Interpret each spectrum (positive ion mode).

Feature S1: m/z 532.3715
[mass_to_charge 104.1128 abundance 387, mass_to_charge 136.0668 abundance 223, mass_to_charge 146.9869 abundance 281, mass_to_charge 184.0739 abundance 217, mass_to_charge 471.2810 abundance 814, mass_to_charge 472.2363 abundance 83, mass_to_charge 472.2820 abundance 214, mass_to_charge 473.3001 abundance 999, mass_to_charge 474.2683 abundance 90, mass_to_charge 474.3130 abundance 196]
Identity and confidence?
Best ion formula, uncertain: C26H56NNaO6P+. Some main peaks are unassigned, so the spectrum may be mixed. Elutes at 398 s.

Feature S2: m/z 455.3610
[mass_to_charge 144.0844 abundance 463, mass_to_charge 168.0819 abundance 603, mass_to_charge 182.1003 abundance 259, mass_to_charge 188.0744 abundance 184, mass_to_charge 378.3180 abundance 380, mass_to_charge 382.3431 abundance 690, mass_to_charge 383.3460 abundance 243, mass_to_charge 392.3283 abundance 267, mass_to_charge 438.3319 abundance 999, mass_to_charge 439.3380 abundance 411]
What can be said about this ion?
Ranked ion formulas (unconfirmed): C24H47N4O4+ 0.26. Elutes at 405 s.

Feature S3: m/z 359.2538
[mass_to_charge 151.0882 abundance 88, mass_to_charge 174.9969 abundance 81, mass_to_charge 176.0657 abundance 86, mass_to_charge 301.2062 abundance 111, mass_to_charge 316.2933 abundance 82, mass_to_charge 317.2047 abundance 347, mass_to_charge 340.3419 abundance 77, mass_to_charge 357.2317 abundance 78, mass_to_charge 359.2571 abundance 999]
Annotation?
Best ion formula, uncertain: C21H36NaO3+. This scan alone may not settle the call. Elutes at 447 s.

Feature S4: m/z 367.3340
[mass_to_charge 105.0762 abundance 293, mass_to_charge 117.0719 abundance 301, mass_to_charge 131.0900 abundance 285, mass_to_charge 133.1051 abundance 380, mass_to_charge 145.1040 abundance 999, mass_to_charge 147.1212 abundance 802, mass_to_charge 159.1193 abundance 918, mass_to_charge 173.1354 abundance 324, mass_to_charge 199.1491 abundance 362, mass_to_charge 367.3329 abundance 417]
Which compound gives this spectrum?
Best ion formula, uncertain: C27H43+. Some main peaks are unassigned, so the spectrum may be mixed. Elutes at 469 s.

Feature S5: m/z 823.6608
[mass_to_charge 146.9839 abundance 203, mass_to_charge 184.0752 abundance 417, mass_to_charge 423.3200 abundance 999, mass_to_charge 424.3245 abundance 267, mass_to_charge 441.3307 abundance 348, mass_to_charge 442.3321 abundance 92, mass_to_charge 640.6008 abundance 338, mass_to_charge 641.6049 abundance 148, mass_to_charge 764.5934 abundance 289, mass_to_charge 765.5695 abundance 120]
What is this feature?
Best ion formula, uncertain: C48H92N2O6P+. This scan alone may not settle the call. Elutes at 481 s.

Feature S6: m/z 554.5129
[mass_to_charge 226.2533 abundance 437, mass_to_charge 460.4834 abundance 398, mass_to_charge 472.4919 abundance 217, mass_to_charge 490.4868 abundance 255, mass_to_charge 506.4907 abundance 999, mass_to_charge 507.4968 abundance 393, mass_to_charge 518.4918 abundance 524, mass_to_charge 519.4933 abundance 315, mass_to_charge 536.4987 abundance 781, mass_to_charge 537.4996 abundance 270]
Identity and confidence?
Best ion formula, uncertain: C34H68NO4+. This scan alone may not settle the call. Elutes at 486 s.

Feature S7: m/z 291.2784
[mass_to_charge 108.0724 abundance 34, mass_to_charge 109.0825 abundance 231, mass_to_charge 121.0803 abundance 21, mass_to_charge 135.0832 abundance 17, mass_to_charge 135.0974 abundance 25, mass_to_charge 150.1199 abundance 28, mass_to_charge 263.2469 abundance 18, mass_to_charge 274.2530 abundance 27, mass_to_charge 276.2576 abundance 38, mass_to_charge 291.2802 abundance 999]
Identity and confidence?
Best ion formula, uncertain: C19H35N2+. This scan alone may not settle the call. Elutes at 491 s.

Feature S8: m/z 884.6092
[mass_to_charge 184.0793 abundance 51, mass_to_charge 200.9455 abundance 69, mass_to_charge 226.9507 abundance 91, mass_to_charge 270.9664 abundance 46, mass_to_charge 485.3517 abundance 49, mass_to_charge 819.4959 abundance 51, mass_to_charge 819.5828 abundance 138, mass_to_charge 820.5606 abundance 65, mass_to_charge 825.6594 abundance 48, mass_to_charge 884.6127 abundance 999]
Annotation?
Best ion formula, uncertain: C46H87NNaO13+. Another ion of the same compound would help confirm this. Elutes at 503 s.

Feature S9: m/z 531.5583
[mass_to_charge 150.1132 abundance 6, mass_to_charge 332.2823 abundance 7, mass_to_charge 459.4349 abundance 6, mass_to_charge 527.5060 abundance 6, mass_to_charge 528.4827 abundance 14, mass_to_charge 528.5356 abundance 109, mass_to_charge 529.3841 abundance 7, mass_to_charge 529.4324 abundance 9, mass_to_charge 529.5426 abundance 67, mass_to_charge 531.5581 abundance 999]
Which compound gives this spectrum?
Ranked ion formulas (unconfirmed): C36H71N2+ 0.17. Small ions: 150.1132 C6H16NO3+. Elutes at 507 s.

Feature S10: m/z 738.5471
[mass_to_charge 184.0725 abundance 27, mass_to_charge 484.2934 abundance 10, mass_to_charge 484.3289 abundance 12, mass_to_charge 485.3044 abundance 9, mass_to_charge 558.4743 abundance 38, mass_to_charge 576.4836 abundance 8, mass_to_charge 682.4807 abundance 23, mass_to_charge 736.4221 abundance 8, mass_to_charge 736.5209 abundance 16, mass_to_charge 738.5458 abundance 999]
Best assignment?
Best ion formula, uncertain: C42H77NO7P+. This scan alone may not settle the call. Elutes at 509 s.

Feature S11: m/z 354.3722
[mass_to_charge 102.0986 abundance 36, mass_to_charge 116.1097 abundance 29, mass_to_charge 158.1563 abundance 83, mass_to_charge 284.2036 abundance 29, mass_to_charge 284.2953 abundance 649 ann C18H38NO+ (loss of C5H10), mass_to_charge 285.2599 abundance 43, mass_to_charge 285.3035 abundance 234, mass_to_charge 286.3003 abundance 39, mass_to_charge 354.3704 abundance 999 ann C23H48NO+ (precursor)]
Which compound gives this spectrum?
C23H48NO+; most likely C23H47NO as [M+H]+. No structure assigned. Class: Fatty Acyls. Elutes at 510 s.
Possible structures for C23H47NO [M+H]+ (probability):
amylamine-C18:0, CCCCCCCCCCCCCCCCCC(=O)NCCCCC, p=0.30
N-(3-methylbutyl)octadecanamide, CCCCCCCCCCCCCCCCCC(=O)NCCC(C)C, p=0.14
CCCCCNC(=O)CCCCCCCCCCCCCCC(C)C (in silico), p=0.05
CCCCCCCCCCCCCCCCCC(=O)NCC(C)CC (in silico), p=0.04
other, p=0.47

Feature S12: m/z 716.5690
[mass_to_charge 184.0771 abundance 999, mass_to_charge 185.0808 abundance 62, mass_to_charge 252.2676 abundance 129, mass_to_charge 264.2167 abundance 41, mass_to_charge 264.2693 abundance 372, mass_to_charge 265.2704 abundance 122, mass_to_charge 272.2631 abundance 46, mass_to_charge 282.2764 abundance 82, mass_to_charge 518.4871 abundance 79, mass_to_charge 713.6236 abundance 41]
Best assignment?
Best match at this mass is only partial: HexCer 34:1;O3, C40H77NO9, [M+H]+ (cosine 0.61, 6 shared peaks). Elutes at 513 s.

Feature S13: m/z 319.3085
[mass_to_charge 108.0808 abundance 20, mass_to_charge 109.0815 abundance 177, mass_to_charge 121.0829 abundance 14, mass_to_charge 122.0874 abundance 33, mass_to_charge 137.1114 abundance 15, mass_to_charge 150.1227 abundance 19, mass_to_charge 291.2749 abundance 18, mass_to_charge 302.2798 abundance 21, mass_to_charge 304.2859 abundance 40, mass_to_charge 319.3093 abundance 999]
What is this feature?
Best ion formula, uncertain: C21H39N2+. This scan alone may not settle the call. Elutes at 523 s.

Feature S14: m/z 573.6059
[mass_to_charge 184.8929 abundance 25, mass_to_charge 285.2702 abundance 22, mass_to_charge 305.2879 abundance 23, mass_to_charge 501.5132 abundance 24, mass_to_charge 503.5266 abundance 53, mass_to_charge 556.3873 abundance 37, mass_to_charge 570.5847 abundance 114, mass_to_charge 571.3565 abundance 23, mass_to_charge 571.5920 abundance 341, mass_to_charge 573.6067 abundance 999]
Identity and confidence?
Ranked ion formulas (unconfirmed): C39H77N2+ 0.73. Assuming C39H77N2+: main product ions: 503.5266 C34H67N2+, 501.5132 C34H65N2+. Elutes at 533 s.

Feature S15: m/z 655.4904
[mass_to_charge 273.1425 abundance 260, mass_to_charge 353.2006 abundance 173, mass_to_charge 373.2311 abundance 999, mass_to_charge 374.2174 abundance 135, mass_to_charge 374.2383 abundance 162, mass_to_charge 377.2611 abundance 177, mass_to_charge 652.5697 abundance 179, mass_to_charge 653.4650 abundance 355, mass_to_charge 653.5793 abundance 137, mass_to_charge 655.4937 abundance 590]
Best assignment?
Best ion formula, uncertain: C39H68NaO6+. This scan alone may not settle the call. Some main peaks are unassigned, so the spectrum may be mixed. Elutes at 535 s.

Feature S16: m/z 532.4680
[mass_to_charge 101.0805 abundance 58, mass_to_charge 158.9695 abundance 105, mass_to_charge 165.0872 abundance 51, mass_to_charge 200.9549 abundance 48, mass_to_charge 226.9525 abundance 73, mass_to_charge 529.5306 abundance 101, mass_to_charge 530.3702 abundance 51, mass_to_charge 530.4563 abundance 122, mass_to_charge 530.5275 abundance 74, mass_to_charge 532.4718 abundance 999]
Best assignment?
Best ion formula, uncertain: C34H62NO3+. This scan alone may not settle the call. Elutes at 537 s.

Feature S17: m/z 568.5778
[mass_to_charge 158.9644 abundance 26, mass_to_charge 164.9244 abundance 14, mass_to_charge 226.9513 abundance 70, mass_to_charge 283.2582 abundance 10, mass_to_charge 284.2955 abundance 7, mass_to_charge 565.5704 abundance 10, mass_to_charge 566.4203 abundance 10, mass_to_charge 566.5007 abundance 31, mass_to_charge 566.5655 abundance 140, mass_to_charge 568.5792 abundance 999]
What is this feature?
Likely inorganic or metal-containing ion. This scan alone may not settle the call. Elutes at 549 s.

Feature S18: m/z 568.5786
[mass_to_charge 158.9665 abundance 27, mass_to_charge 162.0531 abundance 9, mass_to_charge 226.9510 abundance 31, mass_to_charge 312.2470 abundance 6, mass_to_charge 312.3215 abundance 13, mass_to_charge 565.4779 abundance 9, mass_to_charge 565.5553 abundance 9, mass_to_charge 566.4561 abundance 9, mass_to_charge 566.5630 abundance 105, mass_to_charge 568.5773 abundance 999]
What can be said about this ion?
Likely inorganic or metal-containing ion. This scan alone may not settle the call. Elutes at 550 s.

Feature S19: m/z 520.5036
[mass_to_charge 252.2715 abundance 123, mass_to_charge 253.2734 abundance 35, mass_to_charge 264.2674 abundance 999 ann C18H34N+, mass_to_charge 265.2704 abundance 156, mass_to_charge 282.2808 abundance 149 ann C18H36NO+, mass_to_charge 283.2810 abundance 36]
Identity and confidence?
Probably Cer 34:1;O2, C34H67NO3, as [M+H-H2O]+. Elutes at 561 s.

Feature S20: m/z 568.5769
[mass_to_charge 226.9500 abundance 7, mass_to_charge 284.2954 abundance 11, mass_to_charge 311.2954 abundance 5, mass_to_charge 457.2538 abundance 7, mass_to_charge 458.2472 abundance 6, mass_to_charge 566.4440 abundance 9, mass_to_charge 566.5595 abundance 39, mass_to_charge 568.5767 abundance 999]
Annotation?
Likely inorganic or metal-containing ion. This scan alone may not settle the call. Elutes at 563 s.

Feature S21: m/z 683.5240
[mass_to_charge 261.1422 abundance 74, mass_to_charge 401.2680 abundance 444 ann C25H37O4+, mass_to_charge 402.2679 abundance 102, mass_to_charge 560.4969 abundance 367 ann C40H64O+•, mass_to_charge 561.5061 abundance 83, mass_to_charge 641.4558 abundance 75, mass_to_charge 680.4916 abundance 75, mass_to_charge 680.6127 abundance 86, mass_to_charge 681.5081 abundance 180, mass_to_charge 683.5239 abundance 999 ann C43H71O6+ (precursor)]
Best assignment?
Best ion formula, uncertain: C43H71O6+. Elutes at 566 s.

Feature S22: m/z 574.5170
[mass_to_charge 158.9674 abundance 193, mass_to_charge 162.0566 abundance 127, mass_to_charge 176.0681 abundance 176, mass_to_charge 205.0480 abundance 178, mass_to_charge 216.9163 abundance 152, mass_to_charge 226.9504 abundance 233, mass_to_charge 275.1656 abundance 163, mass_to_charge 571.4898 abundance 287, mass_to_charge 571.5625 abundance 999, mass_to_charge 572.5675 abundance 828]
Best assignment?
Best ion formula, uncertain: C35H69NNaO3+. Another ion of the same compound would help confirm this. Elutes at 577 s.

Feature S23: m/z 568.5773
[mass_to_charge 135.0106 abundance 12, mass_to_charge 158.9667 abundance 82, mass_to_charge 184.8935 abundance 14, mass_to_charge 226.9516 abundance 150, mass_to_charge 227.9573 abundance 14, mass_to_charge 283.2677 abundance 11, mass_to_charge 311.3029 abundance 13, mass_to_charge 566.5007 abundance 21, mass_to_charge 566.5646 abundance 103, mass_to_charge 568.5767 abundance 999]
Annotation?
Likely inorganic or metal-containing ion. This scan alone may not settle the call. Elutes at 580 s.

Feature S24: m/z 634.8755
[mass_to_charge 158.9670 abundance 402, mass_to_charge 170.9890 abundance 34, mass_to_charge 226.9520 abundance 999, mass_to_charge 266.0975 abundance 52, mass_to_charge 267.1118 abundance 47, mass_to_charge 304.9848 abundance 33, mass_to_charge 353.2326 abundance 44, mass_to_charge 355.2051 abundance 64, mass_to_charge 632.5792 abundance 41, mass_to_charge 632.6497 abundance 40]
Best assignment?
Likely inorganic or metal-containing ion. Elutes at 587 s.

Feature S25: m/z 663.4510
[mass_to_charge 200.9568 abundance 89, mass_to_charge 383.1430 abundance 121 ann C22H24O4P+, mass_to_charge 439.2027 abundance 449 ann C26H32O4P+, mass_to_charge 440.2092 abundance 94, mass_to_charge 495.2629 abundance 999 ann C30H40O4P+, mass_to_charge 496.2685 abundance 381, mass_to_charge 551.3239 abundance 460, mass_to_charge 552.3283 abundance 136, mass_to_charge 607.3848 abundance 265, mass_to_charge 608.4062 abundance 80]
Annotation?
[M+H]+ of C42H63O4P, probably Tris(2,4-di-tert-butylphenyl)phosphate, CC(C)(C)c1ccc(OP(=O)(Oc2ccc(C(C)(C)C)cc2C(C)(C)C)Oc2ccc(C(C)(C)C)cc2C(C)(C)C)c(C(C)(C)C)c1. Class: Organic phosphoric acids and derivatives. Elutes at 590 s.
Possible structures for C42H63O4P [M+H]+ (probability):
Tris(2,4-di-tert-butylphenyl)phosphate, CC(C)(C)c1ccc(OP(=O)(Oc2ccc(C(C)(C)C)cc2C(C)(C)C)Oc2ccc(C(C)(C)C)cc2C(C)(C)C)c(C(C)(C)C)c1, p=0.81
other, p=0.19

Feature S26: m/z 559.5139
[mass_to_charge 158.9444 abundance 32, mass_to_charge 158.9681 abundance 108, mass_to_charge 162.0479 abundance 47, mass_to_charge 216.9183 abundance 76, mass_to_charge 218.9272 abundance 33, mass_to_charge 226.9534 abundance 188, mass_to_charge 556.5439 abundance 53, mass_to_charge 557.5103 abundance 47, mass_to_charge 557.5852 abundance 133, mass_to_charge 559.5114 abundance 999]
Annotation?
Likely inorganic or metal-containing ion. This scan alone may not settle the call. Elutes at 591 s.

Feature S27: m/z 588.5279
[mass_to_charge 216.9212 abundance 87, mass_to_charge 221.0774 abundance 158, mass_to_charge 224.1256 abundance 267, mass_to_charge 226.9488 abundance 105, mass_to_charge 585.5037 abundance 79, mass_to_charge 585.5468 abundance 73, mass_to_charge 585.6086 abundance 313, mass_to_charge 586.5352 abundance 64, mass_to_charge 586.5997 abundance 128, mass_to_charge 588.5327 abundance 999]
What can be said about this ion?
Best ion formula, uncertain: C36H71NNaO3+. Another ion of the same compound would help confirm this. Elutes at 591 s.

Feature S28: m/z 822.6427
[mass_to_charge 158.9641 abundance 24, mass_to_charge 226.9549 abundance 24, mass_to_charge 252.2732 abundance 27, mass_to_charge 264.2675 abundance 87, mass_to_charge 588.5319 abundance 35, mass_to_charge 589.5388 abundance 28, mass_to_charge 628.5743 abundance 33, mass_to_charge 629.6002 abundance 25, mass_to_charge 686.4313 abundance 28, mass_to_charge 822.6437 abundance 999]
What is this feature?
A weak lead: HexCer 40:1;O3, C46H89NO9, [M+Na]+. Elutes at 602 s.

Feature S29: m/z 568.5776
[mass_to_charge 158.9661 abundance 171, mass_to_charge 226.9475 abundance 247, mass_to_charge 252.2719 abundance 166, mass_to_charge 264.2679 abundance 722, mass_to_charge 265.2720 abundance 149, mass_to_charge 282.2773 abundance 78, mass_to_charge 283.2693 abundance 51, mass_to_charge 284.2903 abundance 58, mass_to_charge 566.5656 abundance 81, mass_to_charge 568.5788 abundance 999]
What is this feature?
Likely inorganic or metal-containing ion. This scan alone may not settle the call. Elutes at 603 s.

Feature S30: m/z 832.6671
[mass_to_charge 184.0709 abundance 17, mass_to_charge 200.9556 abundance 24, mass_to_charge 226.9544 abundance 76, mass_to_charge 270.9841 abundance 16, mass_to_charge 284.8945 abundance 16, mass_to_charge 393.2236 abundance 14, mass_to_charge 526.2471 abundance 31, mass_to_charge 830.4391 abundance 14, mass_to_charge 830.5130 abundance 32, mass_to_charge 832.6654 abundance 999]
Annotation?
The ion is C48H91NNaO8+. Another ion of the same compound would help confirm this. Elutes at 610 s.

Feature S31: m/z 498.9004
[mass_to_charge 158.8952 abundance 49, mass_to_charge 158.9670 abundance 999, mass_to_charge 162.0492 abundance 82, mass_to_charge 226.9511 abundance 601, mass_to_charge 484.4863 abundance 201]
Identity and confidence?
Likely inorganic or metal-containing ion. This scan alone may not settle the call. Elutes at 614 s.

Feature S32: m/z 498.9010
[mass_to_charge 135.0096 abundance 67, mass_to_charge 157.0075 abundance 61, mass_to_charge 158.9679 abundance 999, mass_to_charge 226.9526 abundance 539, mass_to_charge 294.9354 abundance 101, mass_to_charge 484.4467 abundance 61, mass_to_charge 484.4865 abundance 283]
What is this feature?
Likely inorganic or metal-containing ion. Elutes at 616 s.

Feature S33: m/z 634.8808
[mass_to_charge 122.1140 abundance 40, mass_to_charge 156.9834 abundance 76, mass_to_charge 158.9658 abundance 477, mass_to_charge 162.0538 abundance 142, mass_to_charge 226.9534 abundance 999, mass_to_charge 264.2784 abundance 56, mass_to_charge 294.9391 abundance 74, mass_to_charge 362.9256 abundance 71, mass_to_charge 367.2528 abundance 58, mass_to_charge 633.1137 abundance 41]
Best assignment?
Likely inorganic or metal-containing ion. Elutes at 616 s.

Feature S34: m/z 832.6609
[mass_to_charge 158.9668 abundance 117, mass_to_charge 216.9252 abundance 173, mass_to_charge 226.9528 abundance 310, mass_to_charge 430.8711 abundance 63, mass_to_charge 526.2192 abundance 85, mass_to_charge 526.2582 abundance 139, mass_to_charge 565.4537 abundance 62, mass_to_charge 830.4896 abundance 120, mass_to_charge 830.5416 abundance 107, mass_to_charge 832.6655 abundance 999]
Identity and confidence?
Best ion formula, uncertain: C48H91NNaO8+. Another ion of the same compound would help confirm this. Elutes at 619 s.

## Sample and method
Source given for the study: animalia
Mass spectrometer: maXis
Preparation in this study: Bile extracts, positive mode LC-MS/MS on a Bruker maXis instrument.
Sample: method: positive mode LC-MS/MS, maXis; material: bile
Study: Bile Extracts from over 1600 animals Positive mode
